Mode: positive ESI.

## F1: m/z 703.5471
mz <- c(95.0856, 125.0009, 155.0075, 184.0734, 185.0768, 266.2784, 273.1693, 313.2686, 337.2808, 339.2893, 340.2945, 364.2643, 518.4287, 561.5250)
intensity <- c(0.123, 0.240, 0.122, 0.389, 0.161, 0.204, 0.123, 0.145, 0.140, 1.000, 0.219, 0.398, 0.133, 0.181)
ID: Small ions: 95.0856 C7H11+. No confident formula. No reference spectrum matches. Eluted at 809 s.

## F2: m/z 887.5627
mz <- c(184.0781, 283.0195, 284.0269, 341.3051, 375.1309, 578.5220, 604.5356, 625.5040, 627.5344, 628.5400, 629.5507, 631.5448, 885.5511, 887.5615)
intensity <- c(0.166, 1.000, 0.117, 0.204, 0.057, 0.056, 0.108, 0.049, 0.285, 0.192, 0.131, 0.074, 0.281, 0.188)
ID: Tentatively the lipid PI 38:4 (C47H83O13P, [M+H]+). A better scan would help confirm this. Eluted at 794 s.
Peak formulas, by exact mass: m/z 283.0195 C8H12O9P+; m/z 341.3051 C21H41O3+; m/z 627.5344 C41H71O4+; m/z 629.5507 C41H73O4+; m/z 887.5615 precursor

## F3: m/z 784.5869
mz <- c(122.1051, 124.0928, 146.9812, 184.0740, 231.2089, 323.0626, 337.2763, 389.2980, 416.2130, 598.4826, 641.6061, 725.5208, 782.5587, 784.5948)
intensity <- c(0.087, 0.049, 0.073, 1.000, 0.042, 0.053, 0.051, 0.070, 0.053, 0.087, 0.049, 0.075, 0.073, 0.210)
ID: Ion C44H83NO8P+, likely [M+H]+ of C44H82NO8P; structure open. Class: Glycerophospholipids. Eluted at 774 s.
Peak formulas, by exact mass: m/z 231.2089 C17H27+; m/z 598.4826 C31H69NO7P+; m/z 641.6061 C40H81O5+

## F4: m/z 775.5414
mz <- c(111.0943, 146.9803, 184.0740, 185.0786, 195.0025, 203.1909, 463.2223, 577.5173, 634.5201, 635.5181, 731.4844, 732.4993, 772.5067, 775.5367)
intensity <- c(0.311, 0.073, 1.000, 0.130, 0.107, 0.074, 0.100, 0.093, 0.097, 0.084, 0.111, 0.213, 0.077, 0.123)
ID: Tentative composition C45H77NO7P+. The selected precursor is its M+1 isotope peak. Eluted at 781 s.

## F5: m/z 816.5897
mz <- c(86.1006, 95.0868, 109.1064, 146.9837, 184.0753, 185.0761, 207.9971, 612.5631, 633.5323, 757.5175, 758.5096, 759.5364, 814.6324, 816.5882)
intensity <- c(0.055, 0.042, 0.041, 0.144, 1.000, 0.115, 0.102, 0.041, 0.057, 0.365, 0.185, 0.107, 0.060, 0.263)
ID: Tentative composition C46H84NNaO7P+. Eluted at 787 s.
Peak formulas, by exact mass: m/z 146.9837 C4H4O4P+; m/z 184.0753 C12H10NO+; m/z 207.9971 C3H8NNaO6P+; m/z 757.5175 C43H75NaO7P+; m/z 758.5096 C42H74NNaO7P+; m/z 816.5882 precursor

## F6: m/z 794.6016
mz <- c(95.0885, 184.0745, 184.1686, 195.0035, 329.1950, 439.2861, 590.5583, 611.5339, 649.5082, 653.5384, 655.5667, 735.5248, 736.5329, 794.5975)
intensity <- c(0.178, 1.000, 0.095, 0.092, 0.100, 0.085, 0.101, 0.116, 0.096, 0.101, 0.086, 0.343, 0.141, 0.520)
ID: Ion C46H85NO7P+, likely [M+H]+ of C46H84NO7P; structure open. Eluted at 745 s.
Peak formulas, by exact mass: m/z 184.0745 C12H10NO+; m/z 184.1686 C11H22NO+; m/z 195.0035 C5H8O6P+; m/z 590.5583 C35H77NO3P+; m/z 655.5667 C43H75O4+; m/z 735.5248 C43H76O7P+; m/z 794.5975 precursor

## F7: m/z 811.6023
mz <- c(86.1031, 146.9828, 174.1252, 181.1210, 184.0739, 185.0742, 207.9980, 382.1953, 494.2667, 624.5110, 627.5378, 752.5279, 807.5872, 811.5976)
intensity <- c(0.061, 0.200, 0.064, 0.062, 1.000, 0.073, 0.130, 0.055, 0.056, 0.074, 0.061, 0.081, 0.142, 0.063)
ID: Tentatively the lipid PC 38:4 (C46H84NO8P, [M+H]+). The selected precursor is its M+1 isotope peak. Eluted at 765 s.

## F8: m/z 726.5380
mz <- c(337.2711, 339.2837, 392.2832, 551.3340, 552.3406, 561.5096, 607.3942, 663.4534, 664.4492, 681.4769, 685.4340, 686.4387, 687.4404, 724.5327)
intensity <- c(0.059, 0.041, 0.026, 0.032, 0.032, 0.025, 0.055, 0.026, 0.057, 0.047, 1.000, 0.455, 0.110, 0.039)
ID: The ion is C41H77NO7P+. A better scan would help confirm this. Much of the strong signal is not assigned to this ion. Eluted at 781 s.

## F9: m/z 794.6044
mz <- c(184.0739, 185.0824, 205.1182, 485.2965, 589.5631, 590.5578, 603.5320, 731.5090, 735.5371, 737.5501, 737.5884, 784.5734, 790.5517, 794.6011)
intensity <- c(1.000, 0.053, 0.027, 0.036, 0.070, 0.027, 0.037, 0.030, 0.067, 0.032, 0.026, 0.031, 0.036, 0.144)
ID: Probably PC O-38:5, C46H84NO7P, as [M+H]+. Eluted at 765 s.
Peak formulas, by exact mass: m/z 589.5631 C36H78O3P+; m/z 794.6011 precursor

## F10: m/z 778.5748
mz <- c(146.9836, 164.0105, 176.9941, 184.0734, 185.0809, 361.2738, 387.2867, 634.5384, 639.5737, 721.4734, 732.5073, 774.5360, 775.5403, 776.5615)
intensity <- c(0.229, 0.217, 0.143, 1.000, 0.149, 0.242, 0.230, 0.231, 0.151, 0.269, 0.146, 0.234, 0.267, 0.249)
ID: Tentative composition C45H81NO7P+. Eluted at 787 s.
Peak formulas, by exact mass: m/z 146.9836 C4H4O4P+; m/z 164.0105 C4H7NO4P+; m/z 176.9941 C5H6O5P+; m/z 184.0734 C5H15NO4P+; m/z 185.0809 C9H13O4+; m/z 361.2738 C23H37O3+; m/z 387.2867 C25H39O3+; m/z 639.5737 C43H75O3+

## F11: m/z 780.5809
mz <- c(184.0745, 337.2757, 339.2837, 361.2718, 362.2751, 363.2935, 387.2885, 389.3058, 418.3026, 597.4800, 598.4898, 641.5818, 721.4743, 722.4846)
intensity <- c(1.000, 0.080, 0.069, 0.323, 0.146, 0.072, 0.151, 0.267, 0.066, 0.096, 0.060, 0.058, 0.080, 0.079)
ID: Tentative composition C45H83NO7P+. Eluted at 791 s.
Peak formulas, by exact mass: m/z 184.0745 C12H10NO+; m/z 361.2718 C23H37O3+; m/z 387.2885 C25H39O3+; m/z 389.3058 C25H41O3+; m/z 597.4800 C32H70O7P+; m/z 598.4898 C35H69NO4P+

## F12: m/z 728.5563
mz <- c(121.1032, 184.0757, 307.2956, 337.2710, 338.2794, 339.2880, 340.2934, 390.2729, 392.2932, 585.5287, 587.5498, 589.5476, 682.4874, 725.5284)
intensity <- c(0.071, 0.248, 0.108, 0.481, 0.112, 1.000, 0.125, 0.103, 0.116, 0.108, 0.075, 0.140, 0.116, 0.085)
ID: Probably PE O-36:3, C41H78NO7P, as [M+H]+. Eluted at 791 s.
Peak formulas, by exact mass: m/z 184.0757 C12H10NO+; m/z 337.2710 C21H37O3+; m/z 338.2794 C17H41NO3P+; m/z 339.2880 C21H39O3+; m/z 390.2729 C20H41NO4P+; m/z 587.5498 C36H76O3P+

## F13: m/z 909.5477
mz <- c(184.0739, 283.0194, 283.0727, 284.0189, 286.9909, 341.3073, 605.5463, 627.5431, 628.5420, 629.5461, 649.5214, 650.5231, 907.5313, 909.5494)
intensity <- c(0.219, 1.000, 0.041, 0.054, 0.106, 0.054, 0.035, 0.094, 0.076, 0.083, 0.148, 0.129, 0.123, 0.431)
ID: Tentatively the lipid PI 38:4 (C47H83O13P, [M+Na]+). Eluted at 793 s.
Peak formulas, by exact mass: m/z 286.9909 C8H9NaO8P+; m/z 909.5494 precursor

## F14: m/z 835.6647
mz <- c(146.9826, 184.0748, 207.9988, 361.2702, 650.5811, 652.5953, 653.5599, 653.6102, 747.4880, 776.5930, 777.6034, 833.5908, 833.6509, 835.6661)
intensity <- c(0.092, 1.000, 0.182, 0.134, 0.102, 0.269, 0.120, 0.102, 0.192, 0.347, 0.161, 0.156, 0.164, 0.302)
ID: Tentative composition C49H92N2O6P+. Class: Sphingolipids. Eluted at 793 s.
Peak formulas, by exact mass: m/z 146.9826 C4H4O4P+; m/z 184.0748 C12H10NO+; m/z 207.9988 C5H7NO6P+; m/z 776.5930 C46H83NO6P+; m/z 835.6661 precursor

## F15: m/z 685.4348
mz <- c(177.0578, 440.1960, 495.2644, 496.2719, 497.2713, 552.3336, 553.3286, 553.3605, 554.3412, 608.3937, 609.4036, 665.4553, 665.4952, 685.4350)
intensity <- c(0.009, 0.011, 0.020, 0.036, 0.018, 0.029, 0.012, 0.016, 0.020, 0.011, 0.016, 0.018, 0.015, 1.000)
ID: Tentative composition C42H63NaO4P+. This ion alone may not settle the call. Eluted at 775 s.

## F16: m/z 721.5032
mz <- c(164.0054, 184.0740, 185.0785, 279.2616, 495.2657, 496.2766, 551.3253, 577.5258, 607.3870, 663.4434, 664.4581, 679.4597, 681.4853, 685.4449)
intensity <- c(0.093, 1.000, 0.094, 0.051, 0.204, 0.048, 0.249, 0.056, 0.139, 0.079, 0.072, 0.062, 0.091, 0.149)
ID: Tentative composition C44H70N2O4P+. This ion alone may not settle the call. Eluted at 782 s.
Peak formulas, by exact mass: m/z 495.2657 C30H40O4P+; m/z 551.3253 C34H48O4P+; m/z 607.3870 C38H56O4P+; m/z 679.4597 C41H64N2O4P+

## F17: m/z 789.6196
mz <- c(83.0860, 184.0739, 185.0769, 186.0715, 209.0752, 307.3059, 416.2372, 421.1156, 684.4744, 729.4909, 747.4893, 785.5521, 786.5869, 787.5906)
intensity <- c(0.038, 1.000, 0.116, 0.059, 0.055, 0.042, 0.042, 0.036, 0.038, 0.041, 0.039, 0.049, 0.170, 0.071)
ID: Tentatively the lipid PC 36:1 (C44H86NO8P, [M+H]+). The selected precursor is its M+1 isotope peak. Eluted at 740 s.

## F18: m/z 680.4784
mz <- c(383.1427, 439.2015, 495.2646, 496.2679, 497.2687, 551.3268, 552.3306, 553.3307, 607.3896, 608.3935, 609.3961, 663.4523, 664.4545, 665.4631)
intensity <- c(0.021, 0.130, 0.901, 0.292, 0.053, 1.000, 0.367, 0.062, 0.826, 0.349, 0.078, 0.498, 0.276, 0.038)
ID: Tentatively Tris(2,4-di-tert-butylphenyl)phosphate, CC(C)(C)c1ccc(OP(=O)(Oc2ccc(C(C)(C)C)cc2C(C)(C)C)Oc2ccc(C(C)(C)C)cc2C(C)(C)C)c(C(C)(C)C)c1 (C42H63O4P, [M+NH4]+). Eluted at 778 s.
Peak formulas, by exact mass: m/z 439.2015 C26H32O4P+; m/z 495.2646 C30H40O4P+; m/z 551.3268 C34H48O4P+; m/z 607.3896 C38H56O4P+; m/z 663.4523 C42H64O4P+
Chance of each structure for C42H63O4P [M+NH4]+: Tris(2,4-di-tert-butylphenyl)phosphate, CC(C)(C)c1ccc(OP(=O)(Oc2ccc(C(C)(C)C)cc2C(C)(C)C)Oc2ccc(C(C)(C)C)cc2C(C)(C)C)c(C(C)(C)C)c1, p=0.63; other, p=0.37

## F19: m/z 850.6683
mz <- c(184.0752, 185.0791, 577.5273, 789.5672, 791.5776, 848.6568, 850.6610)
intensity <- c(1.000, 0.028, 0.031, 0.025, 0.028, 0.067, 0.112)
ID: Ion C50H93NO7P+, likely [M+H]+ of C50H92NO7P; structure open. Eluted at 796 s.
Peak formulas, by exact mass: m/z 184.0752 C12H10NO+

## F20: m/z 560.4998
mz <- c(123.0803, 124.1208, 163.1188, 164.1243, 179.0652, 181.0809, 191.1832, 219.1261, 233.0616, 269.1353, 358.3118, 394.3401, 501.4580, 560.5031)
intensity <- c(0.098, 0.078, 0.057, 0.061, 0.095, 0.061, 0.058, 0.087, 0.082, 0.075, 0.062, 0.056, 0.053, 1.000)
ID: The ion is C34H67NNaO3+. This ion alone may not settle the call. Eluted at 750 s.

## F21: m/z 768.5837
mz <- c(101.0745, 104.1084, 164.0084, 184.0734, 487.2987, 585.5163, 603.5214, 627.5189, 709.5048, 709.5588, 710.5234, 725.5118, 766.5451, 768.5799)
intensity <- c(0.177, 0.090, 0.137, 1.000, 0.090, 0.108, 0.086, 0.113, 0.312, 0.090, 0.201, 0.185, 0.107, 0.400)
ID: Tentatively the lipid PC O-36:4 (C44H82NO7P, [M+H]+). Eluted at 781 s.
Peak formulas, by exact mass: m/z 184.0734 C5H15NO4P+; m/z 768.5799 precursor

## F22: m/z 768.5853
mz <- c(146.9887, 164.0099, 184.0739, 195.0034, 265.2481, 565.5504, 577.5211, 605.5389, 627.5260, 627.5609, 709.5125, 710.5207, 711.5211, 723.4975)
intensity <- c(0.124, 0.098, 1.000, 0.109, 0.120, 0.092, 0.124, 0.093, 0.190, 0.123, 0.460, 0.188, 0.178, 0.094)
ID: Tentative composition C44H83NO7P+. Eluted at 750 s.
Peak formulas, by exact mass: m/z 164.0099 C4H7NO4P+; m/z 195.0034 C5H8O6P+; m/z 565.5504 C37H73O3+; m/z 577.5211 C37H69O4+; m/z 709.5125 C41H74O7P+

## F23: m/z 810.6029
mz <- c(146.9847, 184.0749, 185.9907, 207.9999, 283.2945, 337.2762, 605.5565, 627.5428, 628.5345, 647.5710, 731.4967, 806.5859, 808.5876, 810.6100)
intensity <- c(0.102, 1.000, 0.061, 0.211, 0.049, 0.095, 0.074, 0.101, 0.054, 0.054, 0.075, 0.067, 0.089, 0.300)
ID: Probably PC 38:4, C46H84NO8P, as [M+H]+. Eluted at 785 s.
Peak formulas, by exact mass: m/z 146.9847 C4H4O4P+; m/z 184.0749 C12H10NO+; m/z 207.9999 C5H7NO6P+; m/z 627.5428 C38H76O4P+

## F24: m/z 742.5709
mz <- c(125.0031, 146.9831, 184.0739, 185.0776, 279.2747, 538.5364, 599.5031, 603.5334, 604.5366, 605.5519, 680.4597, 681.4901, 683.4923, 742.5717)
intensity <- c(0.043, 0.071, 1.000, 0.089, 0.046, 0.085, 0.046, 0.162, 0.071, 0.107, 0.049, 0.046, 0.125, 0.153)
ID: Ion C42H81NO7P+, likely [M+H]+ of C42H80NO7P; structure open. Eluted at 784 s.
Peak formulas, by exact mass: m/z 146.9831 C4H4O4P+; m/z 538.5364 C38H68N+; m/z 599.5031 C39H67O4+; m/z 603.5334 C39H71O4+; m/z 605.5519 C39H73O4+; m/z 742.5717 precursor

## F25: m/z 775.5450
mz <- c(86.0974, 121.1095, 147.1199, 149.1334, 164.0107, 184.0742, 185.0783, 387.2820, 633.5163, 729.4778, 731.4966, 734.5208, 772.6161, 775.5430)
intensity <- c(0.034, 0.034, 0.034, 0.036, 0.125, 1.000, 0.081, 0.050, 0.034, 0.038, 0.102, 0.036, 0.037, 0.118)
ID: Tentative composition C45H77NO7P+. The selected precursor is its M+1 isotope peak. Eluted at 745 s.

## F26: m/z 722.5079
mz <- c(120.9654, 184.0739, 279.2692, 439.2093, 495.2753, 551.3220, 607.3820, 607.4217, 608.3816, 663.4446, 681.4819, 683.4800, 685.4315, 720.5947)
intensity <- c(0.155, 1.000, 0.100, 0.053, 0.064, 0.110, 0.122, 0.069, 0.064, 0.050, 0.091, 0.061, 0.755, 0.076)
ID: Tentative composition C41H73NO7P+. Much of the strong signal is not assigned to this ion. Eluted at 778 s.

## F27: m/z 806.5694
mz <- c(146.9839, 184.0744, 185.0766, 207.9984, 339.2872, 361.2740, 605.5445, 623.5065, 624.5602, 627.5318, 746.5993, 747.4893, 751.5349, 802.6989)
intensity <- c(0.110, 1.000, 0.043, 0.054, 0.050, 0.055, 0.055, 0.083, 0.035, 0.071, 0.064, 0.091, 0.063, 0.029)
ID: Ion C46H81NO8P+, likely [M+H]+ of C46H80NO8P; structure open. Eluted at 794 s.
Peak formulas, by exact mass: m/z 146.9839 C4H4O4P+; m/z 184.0744 C12H10NO+; m/z 207.9984 C5H7NO6P+; m/z 339.2872 C21H39O3+; m/z 361.2740 C23H37O3+; m/z 627.5318 C41H71O4+; m/z 747.4893 C43H72O8P+

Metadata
Species: Homo sapiens
Acquired on: maXis
Method: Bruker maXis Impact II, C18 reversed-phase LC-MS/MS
Clinical group: cystic fibrosis
Material: sputum
Extract: ethyl acetate and methanol
Project: Longitudinal CF Sputum Samples
Accession: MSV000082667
